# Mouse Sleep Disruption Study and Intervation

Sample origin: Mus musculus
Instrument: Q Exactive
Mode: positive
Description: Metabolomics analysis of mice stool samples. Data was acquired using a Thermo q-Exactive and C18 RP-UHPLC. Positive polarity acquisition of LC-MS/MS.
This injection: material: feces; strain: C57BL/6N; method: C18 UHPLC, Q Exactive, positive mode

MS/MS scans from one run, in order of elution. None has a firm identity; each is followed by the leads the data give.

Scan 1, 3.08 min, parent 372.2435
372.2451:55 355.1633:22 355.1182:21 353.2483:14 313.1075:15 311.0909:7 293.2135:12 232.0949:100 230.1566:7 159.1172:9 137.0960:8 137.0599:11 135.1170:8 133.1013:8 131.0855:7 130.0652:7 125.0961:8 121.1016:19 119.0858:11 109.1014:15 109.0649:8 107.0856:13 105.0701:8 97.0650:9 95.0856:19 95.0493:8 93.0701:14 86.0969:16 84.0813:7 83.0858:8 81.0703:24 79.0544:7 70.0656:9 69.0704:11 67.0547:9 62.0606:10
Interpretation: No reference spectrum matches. No confident formula. Fragments with one fitting formula: 159.1172 C12H15+, 135.1170 C10H15+, 133.1013 C10H13+, 131.0855 C10H11+, 130.0652 C9H8N+, 119.0858 C9H11+, 109.1014 C8H13+, 107.0856 C8H11+, 105.0701 C8H9+, 97.0650 C6H9O+, 95.0856 C7H11+, 95.0493 C6H7O+, 93.0701 C7H9+, 86.0969 C5H12N+, 84.0813 C5H10N+, 83.0858 C6H11+, 81.0703 C6H9+, 79.0544 C6H7+, 70.0656 C4H8N+, 69.0704 C5H9+, 67.0547 C5H7+, 62.0606 C2H8NO+.

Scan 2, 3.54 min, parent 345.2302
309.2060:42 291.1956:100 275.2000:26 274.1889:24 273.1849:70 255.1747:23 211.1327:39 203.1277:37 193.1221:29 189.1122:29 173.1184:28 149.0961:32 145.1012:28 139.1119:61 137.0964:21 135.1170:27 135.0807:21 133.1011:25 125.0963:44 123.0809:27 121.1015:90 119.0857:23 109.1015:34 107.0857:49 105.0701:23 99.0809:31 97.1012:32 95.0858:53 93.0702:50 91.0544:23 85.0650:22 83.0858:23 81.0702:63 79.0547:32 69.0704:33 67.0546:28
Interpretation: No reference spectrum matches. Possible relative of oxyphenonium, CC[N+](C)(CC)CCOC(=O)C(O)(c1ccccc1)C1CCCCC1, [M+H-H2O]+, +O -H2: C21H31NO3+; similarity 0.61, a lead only. No confident formula. Fragments with one fitting formula: 173.1184 C9H17O3+, 145.1012 C11H13+, 137.0964 C9H13O+, 135.1170 C10H15+, 135.0807 C9H11O+, 133.1011 C10H13+, 123.0809 C8H11O+, 119.0857 C9H11+, 109.1015 C8H13+, 107.0857 C8H11+, 105.0701 C8H9+, 99.0809 C6H11O+, 97.1012 C7H13+, 95.0858 C7H11+, 93.0702 C7H9+, 91.0544 C7H7+, 85.0650 C5H9O+, 83.0858 C6H11+, 81.0702 C6H9+, 79.0547 C6H7+, 69.0704 C5H9+, 67.0546 C5H7+.

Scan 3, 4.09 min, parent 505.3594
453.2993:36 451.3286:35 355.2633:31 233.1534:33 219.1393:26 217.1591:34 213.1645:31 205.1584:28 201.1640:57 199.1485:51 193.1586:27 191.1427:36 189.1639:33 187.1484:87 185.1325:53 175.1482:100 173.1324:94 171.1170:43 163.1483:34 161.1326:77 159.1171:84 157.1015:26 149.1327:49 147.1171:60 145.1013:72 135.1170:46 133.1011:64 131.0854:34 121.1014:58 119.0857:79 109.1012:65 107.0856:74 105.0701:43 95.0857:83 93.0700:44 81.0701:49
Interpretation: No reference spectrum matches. Ranked ion formulas (unconfirmed): C24H49N4O7+ (100% of fragment height). Neutral losses: 3 H2O to 451.3286. Fragments with one fitting formula: 173.1324 C13H17+, 171.1170 C13H15+, 163.1483 C12H19+, 161.1326 C12H17+, 159.1171 C12H15+, 157.1015 C12H13+, 149.1327 C11H17+, 147.1171 C11H15+, 145.1013 C11H13+, 135.1170 C10H15+, 133.1011 C10H13+, 131.0854 C10H11+, 119.0857 C9H11+, 109.1012 C8H13+, 107.0856 C8H11+, 105.0701 C8H9+, 95.0857 C7H11+, 93.0700 C7H9+, 81.0701 C6H9+.

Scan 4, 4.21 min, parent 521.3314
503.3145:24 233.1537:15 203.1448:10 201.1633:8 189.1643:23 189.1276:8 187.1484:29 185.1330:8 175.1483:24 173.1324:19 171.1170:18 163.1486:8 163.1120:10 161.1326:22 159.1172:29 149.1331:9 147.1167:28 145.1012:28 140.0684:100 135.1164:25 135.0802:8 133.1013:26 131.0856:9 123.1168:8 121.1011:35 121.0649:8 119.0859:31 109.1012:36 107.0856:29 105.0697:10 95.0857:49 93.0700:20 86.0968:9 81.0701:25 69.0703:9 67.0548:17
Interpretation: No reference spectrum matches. No confident formula. Fragments with one fitting formula: 173.1324 C13H17+, 171.1170 C13H15+, 163.1486 C12H19+, 163.1120 C11H15O+, 161.1326 C12H17+, 159.1172 C12H15+, 149.1331 C11H17+, 147.1167 C11H15+, 145.1012 C11H13+, 135.1164 C10H15+, 133.1013 C10H13+, 131.0856 C10H11+, 123.1168 C9H15+, 119.0859 C9H11+, 109.1012 C8H13+, 107.0856 C8H11+, 105.0697 C8H9+, 95.0857 C7H11+, 93.0700 C7H9+, 86.0968 C5H12N+, 81.0701 C6H9+, 69.0703 C5H9+, 67.0548 C5H7+.

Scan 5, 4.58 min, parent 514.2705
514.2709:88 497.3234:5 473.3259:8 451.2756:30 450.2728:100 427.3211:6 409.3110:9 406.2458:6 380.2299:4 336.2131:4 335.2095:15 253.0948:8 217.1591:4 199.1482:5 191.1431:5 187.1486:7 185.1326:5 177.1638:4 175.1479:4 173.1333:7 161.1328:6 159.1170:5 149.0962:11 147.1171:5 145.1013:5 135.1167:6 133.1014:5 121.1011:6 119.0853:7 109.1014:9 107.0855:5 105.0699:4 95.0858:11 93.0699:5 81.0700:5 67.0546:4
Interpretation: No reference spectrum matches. No confident formula. Fragments with one fitting formula: 173.1333 C13H17+, 161.1328 C12H17+, 135.1167 C10H15+, 133.1014 C10H13+, 119.0853 C9H11+, 109.1014 C8H13+, 95.0858 C7H11+, 81.0700 C6H9+.

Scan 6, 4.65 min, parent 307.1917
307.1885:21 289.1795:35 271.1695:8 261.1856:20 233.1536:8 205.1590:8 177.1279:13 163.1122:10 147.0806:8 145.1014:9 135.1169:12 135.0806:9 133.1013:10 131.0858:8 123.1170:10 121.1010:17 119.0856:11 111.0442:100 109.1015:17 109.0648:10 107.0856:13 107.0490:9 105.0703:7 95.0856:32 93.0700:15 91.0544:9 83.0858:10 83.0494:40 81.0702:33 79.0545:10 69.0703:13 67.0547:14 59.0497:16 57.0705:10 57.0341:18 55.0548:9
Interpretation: A weak lead: FA 18:5;O2, C18H26O4, [M+H]+.
Annotated peaks: 55.0548: C4H7+; 57.0341: C3H5O+; 57.0705: C4H9+; 59.0497: C3H7O+; 67.0547: C5H7+; 69.0703: C5H9+; 79.0545: C6H7+; 81.0702: C6H9+; 83.0494: C5H7O+; 83.0858: C6H11+; 91.0544: C7H7+; 93.0700: C7H9+; 95.0856: C7H11+; 105.0703: C8H9+; 107.0490: C7H7O+; 107.0856: C8H11+; 109.0648: C7H9O+; 109.1015: C8H13+; 111.0442: C6H7O2+; 119.0856: C9H11+; 123.1170: C9H15+; 131.0858: C10H11+; 133.1013: C10H13+; 135.0806: C9H11O+; 135.1169: C10H15+; 145.1014: C11H13+; 147.0806: C10H11O+; 163.1122: C11H15O+; 177.1279: C12H17O+; 205.1590: C14H21O+; 233.1536: C15H21O2+; 261.1856: C17H25O2+; 271.1695: C18H23O2+; 289.1795: C18H25O3+; 307.1885: C18H27O4+ precursor

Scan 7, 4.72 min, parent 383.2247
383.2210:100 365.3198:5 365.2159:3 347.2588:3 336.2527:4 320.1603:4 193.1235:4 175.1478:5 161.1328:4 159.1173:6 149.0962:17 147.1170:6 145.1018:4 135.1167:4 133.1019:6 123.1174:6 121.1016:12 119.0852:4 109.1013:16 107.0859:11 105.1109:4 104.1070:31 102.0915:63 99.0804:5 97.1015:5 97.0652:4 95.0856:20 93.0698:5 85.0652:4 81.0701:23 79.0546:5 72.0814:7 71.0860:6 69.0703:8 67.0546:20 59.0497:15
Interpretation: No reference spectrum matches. Ranked ion formulas (unconfirmed): C22H28FN4O+ (97% of fragment height). If right, neutral C22H27FN4O, [M+H]+. If C22H28FN4O+: peaks explained: 365.2159 C22H26FN4+, 175.1478 C13H19+, 161.1328 C12H17+, 149.0962 C10H13O+, 147.1170 C11H15+, 135.1167 C10H15+, 123.1174 C9H15+, 119.0852 C9H11+, 109.1013 C8H13+, 104.1070 C5H14NO+, 102.0915 C5H12NO+, 99.0804 C6H11O+, 97.1015 C7H13+, 97.0652 C6H9O+, 95.0856 C7H11+, 93.0698 C7H9+, 85.0652 C5H9O+, 81.0701 C6H9+, 72.0814 C4H10N+, 71.0860 C5H11+, 69.0703 C5H9+, 67.0546 C5H7+, 59.0497 C3H7O+.

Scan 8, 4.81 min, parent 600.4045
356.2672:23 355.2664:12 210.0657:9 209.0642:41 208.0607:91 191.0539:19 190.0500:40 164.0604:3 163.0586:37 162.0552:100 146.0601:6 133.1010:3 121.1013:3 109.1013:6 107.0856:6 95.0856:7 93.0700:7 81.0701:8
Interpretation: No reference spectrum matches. No confident formula. Fragments with one fitting formula: 109.1013 C8H13+, 107.0856 C8H11+, 95.0856 C7H11+, 93.0700 C7H9+, 81.0701 C6H9+.

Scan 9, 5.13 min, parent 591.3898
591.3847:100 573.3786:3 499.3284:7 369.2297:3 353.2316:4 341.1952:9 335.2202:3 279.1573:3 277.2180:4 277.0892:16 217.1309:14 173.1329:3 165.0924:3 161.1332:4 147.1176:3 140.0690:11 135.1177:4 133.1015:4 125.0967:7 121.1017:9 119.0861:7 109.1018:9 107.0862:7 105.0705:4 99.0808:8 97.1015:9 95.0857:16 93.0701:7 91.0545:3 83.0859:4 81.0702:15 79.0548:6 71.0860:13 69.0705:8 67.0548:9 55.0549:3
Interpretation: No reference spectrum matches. No confident formula. Neutral losses: H2O to 573.3786. Fragments with one fitting formula: 173.1329 C13H17+, 161.1332 C12H17+, 147.1176 C11H15+, 135.1177 C10H15+, 133.1015 C10H13+, 125.0967 C8H13O+, 119.0861 C9H11+, 109.1018 C8H13+, 107.0862 C8H11+, 105.0705 C8H9+, 99.0808 C6H11O+, 97.1015 C7H13+, 95.0857 C7H11+, 93.0701 C7H9+, 91.0545 C7H7+, 83.0859 C6H11+, 81.0702 C6H9+, 79.0548 C6H7+, 71.0860 C5H11+, 69.0705 C5H9+, 67.0548 C5H7+, 55.0549 C4H7+.
